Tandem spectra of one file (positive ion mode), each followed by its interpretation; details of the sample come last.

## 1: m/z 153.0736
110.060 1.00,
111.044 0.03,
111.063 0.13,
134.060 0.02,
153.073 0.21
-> Likely Acetaminophen, CC(=O)Nc1ccc(O)cc1 (C8H9NO2, [M+H]+). What was isolated is the M+1 isotope of that ion. Observed at 44 s.

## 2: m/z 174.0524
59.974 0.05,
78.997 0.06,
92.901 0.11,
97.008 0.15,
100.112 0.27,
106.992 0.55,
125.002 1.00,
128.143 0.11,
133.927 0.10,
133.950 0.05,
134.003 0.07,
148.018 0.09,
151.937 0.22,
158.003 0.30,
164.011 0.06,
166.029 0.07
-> Ion formula C8H9NNaO2+; adduct and structure open. Another ion of the same compound would help confirm this. Much of the strong signal is not assigned to this ion. Observed at 51 s.

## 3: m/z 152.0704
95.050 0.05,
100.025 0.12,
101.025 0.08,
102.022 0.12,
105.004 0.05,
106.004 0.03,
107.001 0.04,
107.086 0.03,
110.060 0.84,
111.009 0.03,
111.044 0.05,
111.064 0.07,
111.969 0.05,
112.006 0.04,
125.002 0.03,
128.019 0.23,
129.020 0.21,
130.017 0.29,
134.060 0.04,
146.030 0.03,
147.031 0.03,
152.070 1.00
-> Acetaminophen, CC(=O)Nc1ccc(O)cc1; C8H9NO2, [M+H]+. No standard was run. Observed at 96 s.

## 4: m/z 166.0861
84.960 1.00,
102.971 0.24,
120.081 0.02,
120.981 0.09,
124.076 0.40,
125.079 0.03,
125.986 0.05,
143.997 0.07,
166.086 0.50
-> Ion formula C9H12NO2+; adduct and structure open. May be an in-source fragment. Much of the strong signal is not assigned to this ion. Observed at 152 s.

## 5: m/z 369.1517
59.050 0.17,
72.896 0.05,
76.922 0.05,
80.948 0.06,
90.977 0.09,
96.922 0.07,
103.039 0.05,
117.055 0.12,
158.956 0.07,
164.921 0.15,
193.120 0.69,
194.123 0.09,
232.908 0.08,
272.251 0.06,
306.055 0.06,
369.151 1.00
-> Likely formula C16H26O8 ([M+Na]+, ion C16H26NaO8+). A better scan would help confirm this. Observed at 180 s.
Peaks:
- 59.050 = C3H7O+
- 103.039 = C4H7O3+
- 117.055 = C5H9O3+
- 193.120 = C10H18NaO2+
- 369.151 = C16H26NaO8+ precursor

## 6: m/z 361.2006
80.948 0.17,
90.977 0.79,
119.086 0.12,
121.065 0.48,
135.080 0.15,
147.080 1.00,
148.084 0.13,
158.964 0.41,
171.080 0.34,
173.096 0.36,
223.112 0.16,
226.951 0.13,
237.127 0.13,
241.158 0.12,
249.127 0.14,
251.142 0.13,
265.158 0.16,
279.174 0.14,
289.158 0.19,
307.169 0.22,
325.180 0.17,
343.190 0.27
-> Likely prednisolone, CC12C=CC(=O)C=C1CCC1C2C(O)CC2(C)C1CCC2(O)C(=O)CO or a close isomer (C21H28O5, [M+H]+). Class: Steroids and steroid derivatives. Observed at 205 s.
Peaks:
- 119.086 = C9H11+
- 121.065 = C8H9O+
- 135.080 = C9H11O+
- 147.080 = C10H11O+
- 171.080 = C12H11O+
- 173.096 = C12H13O+
- 241.158 = C17H21O+
- 249.127 = C18H17O+
- 251.142 = C18H19O+
- 265.158 = C19H21O+ (loss of C2H8O4)
- 279.174 = C20H23O+ (loss of CH6O4)
- 289.158 = C21H21O+ (loss of H8O4)
- 307.169 = C21H23O2+ (loss of 3 H2O)
- 325.180 = C21H25O3+ (loss of 2 H2O)
- 343.190 = C21H27O4+ (loss of H2O)
Chance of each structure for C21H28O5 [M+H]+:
- 41% prednisolone, CC12C=CC(=O)C=C1CCC1C2C(O)CC2(C)C1CCC2(O)C(=O)CO
- 4% CC12C=CC(=O)C=C1CCC1C2CCC2(C)C(O)(C(=O)CO)CCC12O
- 4% CC12C=CC(=O)C=C1CC(O)C1C2CCC2(C)C1CCC2(O)C(=O)CO
- 51% something else

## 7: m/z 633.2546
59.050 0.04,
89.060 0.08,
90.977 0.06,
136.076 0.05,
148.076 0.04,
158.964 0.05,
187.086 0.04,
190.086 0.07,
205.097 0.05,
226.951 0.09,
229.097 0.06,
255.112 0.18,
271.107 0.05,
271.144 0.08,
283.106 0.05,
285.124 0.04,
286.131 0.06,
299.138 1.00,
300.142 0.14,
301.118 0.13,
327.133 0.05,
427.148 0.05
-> Ion formula probably C33H37N4O9+. Observed at 258 s.
Peaks:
- 59.050 = C3H7O+
- 136.076 = C8H10NO+
- 148.076 = C9H10NO+
- 187.086 = C11H11N2O+
- 190.086 = C11H12NO2+
- 205.097 = C11H13N2O2+
- 229.097 = C13H13N2O2+
- 271.144 = C16H19N2O2+
- 285.124 = C16H17N2O3+
- 299.138 = C17H19N2O3+
- 301.118 = C16H17N2O4+

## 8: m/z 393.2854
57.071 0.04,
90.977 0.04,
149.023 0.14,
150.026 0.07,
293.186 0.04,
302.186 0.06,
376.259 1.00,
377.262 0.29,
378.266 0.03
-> Ion formula probably C21H37N4O3+. Observed at 277 s.
Peaks:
- 149.023 = C8H5O3+
- 293.186 = C16H25N2O3+
- 376.259 = C21H34N3O3+ (loss of NH3)
Chance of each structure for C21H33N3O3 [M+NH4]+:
- 25% CC(C)(C)C(=O)Nc1cc(NC(=O)C(C)(C)C)cc(NC(=O)C(C)(C)C)c1
- 75% something else

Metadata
Organism or sample type: Homo sapiens
Acquired on: Q Exactive
Run details: material: blood plasma
Study: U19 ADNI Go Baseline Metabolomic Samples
